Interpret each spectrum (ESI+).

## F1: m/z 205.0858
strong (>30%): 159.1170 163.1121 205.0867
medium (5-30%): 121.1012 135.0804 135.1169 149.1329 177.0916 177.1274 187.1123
Best ion formula, uncertain: C12H13O3+. A better scan would help confirm this. RT 9.2 min.

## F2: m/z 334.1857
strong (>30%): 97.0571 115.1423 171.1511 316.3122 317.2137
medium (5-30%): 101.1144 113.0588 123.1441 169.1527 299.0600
Ion formula C15H28NO7+; adduct and structure open. A better scan would help confirm this. Much of the strong signal is not assigned to this ion. RT 9.2 min.

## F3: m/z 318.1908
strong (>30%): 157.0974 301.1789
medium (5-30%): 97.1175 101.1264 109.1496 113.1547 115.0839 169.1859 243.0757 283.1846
Ion formula C15H28NO6+; adduct and structure open. A better scan would help confirm this. Much of the strong signal is not assigned to this ion. RT 9.2 min.

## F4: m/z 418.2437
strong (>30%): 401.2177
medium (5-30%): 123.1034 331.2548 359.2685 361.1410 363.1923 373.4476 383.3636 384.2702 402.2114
Best ion formula, uncertain: C20H36NO8+. A better scan would help confirm this. RT 9.2 min.
Peaks:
- m/z 401.2177 C20H33O8+
- m/z 402.2114 C19H32NO8+

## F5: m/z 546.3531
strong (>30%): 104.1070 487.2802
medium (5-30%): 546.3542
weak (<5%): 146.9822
Likely the lipid LPC 18:0 (C26H54NO7P, [M+Na]+). RT 9.3 min.
Peaks:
- m/z 104.1070 C5H14NO+
- m/z 487.2802 C23H45NaO7P+
- m/z 546.3542 C26H54NNaO7P+ precursor

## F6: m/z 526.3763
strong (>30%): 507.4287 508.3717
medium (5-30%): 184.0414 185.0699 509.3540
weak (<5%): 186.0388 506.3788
Best ion formula, uncertain: C26H55NO7P+. What was isolated is the M+2 isotope of that ion. RT 9.3 min.

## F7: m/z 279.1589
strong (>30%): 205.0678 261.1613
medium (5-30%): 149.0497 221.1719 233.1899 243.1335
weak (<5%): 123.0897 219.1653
Ion formula C16H23O4+; adduct and structure open. A better scan would help confirm this. Much of the strong signal is not assigned to this ion. RT 9.4 min.

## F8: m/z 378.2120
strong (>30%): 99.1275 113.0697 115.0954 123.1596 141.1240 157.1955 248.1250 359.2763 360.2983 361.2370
Fragments with one fitting formula: 157.1955 C11H25+. RT 9.4 min.

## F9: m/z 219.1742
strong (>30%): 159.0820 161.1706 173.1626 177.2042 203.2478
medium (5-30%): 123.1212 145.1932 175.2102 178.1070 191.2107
Best ion formula, uncertain: C15H23O+. A better scan would help confirm this. Much of the strong signal is not assigned to this ion. RT 9.4 min.

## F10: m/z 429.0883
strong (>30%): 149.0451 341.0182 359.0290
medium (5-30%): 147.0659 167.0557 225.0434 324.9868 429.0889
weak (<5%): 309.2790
Reads as siloxane background ion. RT 9.6 min.

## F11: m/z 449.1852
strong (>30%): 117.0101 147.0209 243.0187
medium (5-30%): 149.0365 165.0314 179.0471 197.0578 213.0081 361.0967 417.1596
Best ion formula, uncertain: C20H35O7P2+. RT 9.6 min.
Peaks:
- m/z 147.0209 C5H8O3P+
- m/z 149.0365 C5H10O3P+
- m/z 165.0314 C5H10O4P+
- m/z 179.0471 C6H12O4P+
- m/z 213.0081 C5H11O5P2+
- m/z 243.0187 C6H13O6P2+
- m/z 361.0967 C15H23O6P2+
- m/z 417.1596 C19H31O6P2+

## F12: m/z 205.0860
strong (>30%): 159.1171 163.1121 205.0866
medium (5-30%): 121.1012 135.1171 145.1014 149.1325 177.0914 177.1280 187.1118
Best ion formula, uncertain: C12H13O3+. A better scan would help confirm this. RT 9.7 min.

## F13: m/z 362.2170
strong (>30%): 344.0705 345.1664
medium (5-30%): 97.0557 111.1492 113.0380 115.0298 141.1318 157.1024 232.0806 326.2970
Ion formula C17H32NO7+; adduct and structure open. A better scan would help confirm this. RT 9.7 min.

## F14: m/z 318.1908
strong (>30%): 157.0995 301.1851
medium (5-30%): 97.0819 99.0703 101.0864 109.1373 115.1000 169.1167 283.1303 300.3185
Ion formula C15H28NO6+; adduct and structure open. A better scan would help confirm this. Much of the strong signal is not assigned to this ion. RT 9.8 min.

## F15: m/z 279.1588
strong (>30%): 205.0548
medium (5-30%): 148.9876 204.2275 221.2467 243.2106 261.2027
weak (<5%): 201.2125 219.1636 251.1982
Ion formula C16H23O4+; adduct and structure open. A better scan would help confirm this. Much of the strong signal is not assigned to this ion. RT 10.0 min.

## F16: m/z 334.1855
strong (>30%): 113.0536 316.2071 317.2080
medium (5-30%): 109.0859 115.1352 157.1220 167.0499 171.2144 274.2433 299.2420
Ion formula C15H28NO7+; adduct and structure open. A better scan would help confirm this. Much of the strong signal is not assigned to this ion. RT 10.0 min.

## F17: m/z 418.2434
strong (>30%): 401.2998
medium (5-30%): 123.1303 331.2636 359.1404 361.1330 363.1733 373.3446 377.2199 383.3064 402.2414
Best ion formula, uncertain: C20H36NO8+. A better scan would help confirm this. Much of the strong signal is not assigned to this ion. RT 10.2 min.

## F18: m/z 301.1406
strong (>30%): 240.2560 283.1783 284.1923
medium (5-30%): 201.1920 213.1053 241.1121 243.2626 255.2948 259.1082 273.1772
Best ion formula, uncertain: C16H22NaO4+. A better scan would help confirm this. Much of the strong signal is not assigned to this ion. RT 10.2 min.

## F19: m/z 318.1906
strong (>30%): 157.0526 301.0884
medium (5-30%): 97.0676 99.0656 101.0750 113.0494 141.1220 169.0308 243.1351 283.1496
Ion formula C15H28NO6+; adduct and structure open. A better scan would help confirm this. Much of the strong signal is not assigned to this ion. RT 10.3 min.

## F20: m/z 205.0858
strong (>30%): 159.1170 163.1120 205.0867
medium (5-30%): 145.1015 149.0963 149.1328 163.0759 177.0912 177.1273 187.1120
Best ion formula, uncertain: C12H13O3+. A better scan would help confirm this. RT 10.3 min.

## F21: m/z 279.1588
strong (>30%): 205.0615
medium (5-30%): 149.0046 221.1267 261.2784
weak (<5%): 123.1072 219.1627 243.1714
Ion formula C16H23O4+; adduct and structure open. A better scan would help confirm this. Much of the strong signal is not assigned to this ion. RT 10.4 min.

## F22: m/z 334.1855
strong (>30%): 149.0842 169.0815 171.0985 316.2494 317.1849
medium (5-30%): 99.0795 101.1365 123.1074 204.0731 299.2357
Best ion formula, uncertain: C15H28NO7+. Much of the strong signal is not assigned to this ion. RT 10.4 min.

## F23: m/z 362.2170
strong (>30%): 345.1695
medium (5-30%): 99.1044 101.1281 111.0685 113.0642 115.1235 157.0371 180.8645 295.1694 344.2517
Ion formula C17H32NO7+; adduct and structure open. A better scan would help confirm this. Much of the strong signal is not assigned to this ion. RT 10.6 min.

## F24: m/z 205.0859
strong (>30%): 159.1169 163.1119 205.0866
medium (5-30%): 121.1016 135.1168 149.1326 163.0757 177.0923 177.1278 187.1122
Best ion formula, uncertain: C12H13O3+. A better scan would help confirm this. RT 10.6 min.

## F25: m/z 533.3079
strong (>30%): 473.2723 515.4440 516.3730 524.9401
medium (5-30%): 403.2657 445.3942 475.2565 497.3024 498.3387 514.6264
Best ion formula, uncertain: C30H45O8+. A better scan would help confirm this. Much of the strong signal is not assigned to this ion. RT 10.7 min.

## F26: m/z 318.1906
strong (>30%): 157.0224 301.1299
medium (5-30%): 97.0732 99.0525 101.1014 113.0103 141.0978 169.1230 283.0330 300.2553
Ion formula C15H28NO6+; adduct and structure open. A better scan would help confirm this. Much of the strong signal is not assigned to this ion. RT 10.9 min.

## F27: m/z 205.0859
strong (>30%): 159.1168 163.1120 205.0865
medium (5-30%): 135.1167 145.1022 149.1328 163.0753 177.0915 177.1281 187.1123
Best ion formula, uncertain: C12H13O3+. A better scan would help confirm this. RT 11.0 min.

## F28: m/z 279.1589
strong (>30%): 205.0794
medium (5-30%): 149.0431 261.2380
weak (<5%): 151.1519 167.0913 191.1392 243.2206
Ion formula C16H23O4+; adduct and structure open. A better scan would help confirm this. Much of the strong signal is not assigned to this ion. RT 11.2 min.

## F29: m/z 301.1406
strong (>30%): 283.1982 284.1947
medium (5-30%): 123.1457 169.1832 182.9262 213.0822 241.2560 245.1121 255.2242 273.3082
Best ion formula, uncertain: C16H22NaO4+. A better scan would help confirm this. Much of the strong signal is not assigned to this ion. RT 11.2 min.

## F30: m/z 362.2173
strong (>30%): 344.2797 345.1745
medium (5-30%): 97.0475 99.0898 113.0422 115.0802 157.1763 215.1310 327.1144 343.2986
Ion formula C17H32NO7+; adduct and structure open. A better scan would help confirm this. Much of the strong signal is not assigned to this ion. RT 11.2 min.

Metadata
Species: Homo sapiens
Acquired on: LTQ Orbitrap Velos
Preparation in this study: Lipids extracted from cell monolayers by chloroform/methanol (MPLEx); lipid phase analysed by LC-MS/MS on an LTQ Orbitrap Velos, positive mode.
Sample: extract: chloroform/methanol lipid phase (MPLEx); material: hepatocarcinoma cell line cells; method: lipidomics LC-MS/MS positive mode, LTQ Orbitrap Velos; time: 8 h; treatment: mock infection (no virus)
Title: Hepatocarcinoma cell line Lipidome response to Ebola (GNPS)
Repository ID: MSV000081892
